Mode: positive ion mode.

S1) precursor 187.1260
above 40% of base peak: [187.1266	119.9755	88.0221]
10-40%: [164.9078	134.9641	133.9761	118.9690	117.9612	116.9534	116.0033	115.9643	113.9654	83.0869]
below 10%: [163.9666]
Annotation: Best ion formula, uncertain: C9H19N2S+. Much of the strong signal is not assigned to this ion. Eluted at 0.1 min.

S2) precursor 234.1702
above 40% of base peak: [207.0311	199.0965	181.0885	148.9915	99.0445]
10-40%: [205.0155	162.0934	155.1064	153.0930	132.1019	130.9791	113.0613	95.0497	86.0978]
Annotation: Best ion formula, uncertain: C11H24NO4+. Much of the strong signal is not assigned to this ion. Eluted at 0.7 min.

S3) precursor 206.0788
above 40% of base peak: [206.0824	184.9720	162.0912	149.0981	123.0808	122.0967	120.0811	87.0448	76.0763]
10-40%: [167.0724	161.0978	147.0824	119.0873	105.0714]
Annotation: Best ion formula, uncertain: C9H13NNaO3+. Eluted at 0.8 min.

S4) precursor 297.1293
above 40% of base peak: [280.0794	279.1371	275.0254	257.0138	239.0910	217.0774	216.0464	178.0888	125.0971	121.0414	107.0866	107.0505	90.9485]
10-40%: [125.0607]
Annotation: No annotation. Eluted at 0.9 min.

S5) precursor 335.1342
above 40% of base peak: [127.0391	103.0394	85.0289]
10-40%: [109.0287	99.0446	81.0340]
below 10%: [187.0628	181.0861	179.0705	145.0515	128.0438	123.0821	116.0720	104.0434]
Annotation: Ion C14H23O9+, likely [M+H]+ of C14H22O9; structure open. (p = 0.75). Eluted at 1.2 min.
Annotated peaks: 81.0340 = C5H5O+; 85.0289 = C4H5O2+; 99.0446 = C5H7O2+; 103.0394 = C4H7O3+; 109.0287 = C6H5O2+; 127.0391 = C6H7O3+; 181.0861 = C10H13O3+

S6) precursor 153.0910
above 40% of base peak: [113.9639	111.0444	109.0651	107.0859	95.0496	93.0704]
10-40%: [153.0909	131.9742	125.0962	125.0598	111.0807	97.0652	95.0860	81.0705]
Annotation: Ion C9H13O2+, likely [M+H]+ of C9H12O2; structure open. (p = 0.74). Eluted at 1.3 min.
Annotated peaks: 81.0705 = C6H9+ loss of C3H4O2; 93.0704 = C7H9+ loss of C2H4O2; 95.0496 = C6H7O+ loss of C3H6O; 95.0860 = C7H11+ loss of C2H2O2; 97.0652 = C6H9O+ loss of C3H4O; 107.0859 = C8H11+ loss of CH2O2; 109.0651 = C7H9O+ loss of C2H4O; 111.0444 = C6H7O2+ loss of C3H6; 111.0807 = C7H11O+ loss of C2H2O; 125.0598 = C7H9O2+ loss of C2H4; 125.0962 = C8H13O+ loss of CO; 153.0909 = C9H13O2+ precursor

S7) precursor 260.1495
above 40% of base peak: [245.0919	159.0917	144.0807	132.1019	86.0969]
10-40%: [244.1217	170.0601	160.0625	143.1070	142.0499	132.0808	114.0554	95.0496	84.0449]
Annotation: Best ion formula, uncertain: C12H22NO5+. Eluted at 1.3 min.

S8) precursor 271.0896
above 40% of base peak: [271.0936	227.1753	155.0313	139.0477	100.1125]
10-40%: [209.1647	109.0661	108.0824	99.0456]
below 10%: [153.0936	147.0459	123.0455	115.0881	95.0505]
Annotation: Mass differences fit C5H8O4 to 139.0477. Eluted at 1.4 min.

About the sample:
Sample origin: Homo sapiens
MS platform: Q Exactive
Study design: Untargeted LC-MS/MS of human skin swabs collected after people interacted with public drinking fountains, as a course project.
Run details: material: skin swab
Dataset: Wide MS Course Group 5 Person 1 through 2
